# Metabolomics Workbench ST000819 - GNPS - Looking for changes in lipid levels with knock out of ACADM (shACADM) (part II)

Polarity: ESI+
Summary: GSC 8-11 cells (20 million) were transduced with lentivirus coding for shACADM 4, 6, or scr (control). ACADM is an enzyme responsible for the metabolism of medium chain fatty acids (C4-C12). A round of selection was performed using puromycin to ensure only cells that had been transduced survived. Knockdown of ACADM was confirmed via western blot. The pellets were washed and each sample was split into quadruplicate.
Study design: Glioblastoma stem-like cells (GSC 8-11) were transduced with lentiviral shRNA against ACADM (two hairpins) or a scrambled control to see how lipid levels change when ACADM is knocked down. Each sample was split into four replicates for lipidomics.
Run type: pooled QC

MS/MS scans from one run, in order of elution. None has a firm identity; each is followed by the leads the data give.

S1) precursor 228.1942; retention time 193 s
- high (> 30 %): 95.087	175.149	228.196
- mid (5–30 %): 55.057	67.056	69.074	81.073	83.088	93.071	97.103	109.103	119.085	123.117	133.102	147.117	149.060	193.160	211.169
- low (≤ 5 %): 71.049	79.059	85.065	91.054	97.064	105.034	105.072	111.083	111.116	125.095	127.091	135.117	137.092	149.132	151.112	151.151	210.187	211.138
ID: Ion formula C13H26NO2+; adduct and structure open.

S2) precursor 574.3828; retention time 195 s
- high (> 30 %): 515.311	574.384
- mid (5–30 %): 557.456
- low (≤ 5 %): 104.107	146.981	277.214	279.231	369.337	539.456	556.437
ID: C28H58NNaO7P+; most likely C28H58NO7P as [M+Na]+. No structure assigned. (p = 0.85).
Peak formulas, by exact mass: 104.107: C5H14NO+; 277.214: C16H30NaO2+; 369.337: C23H45O3+; 515.311: C25H49NaO7P+ (loss of C3H9N); 574.384: C28H58NNaO7P+ (precursor)

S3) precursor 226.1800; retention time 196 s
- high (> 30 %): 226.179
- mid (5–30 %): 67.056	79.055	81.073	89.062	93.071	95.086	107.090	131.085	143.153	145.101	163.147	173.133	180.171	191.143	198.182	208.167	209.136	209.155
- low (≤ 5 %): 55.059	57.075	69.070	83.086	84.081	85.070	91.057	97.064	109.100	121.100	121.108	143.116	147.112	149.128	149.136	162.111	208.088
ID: Ion formula C13H24NO2+; adduct and structure open.
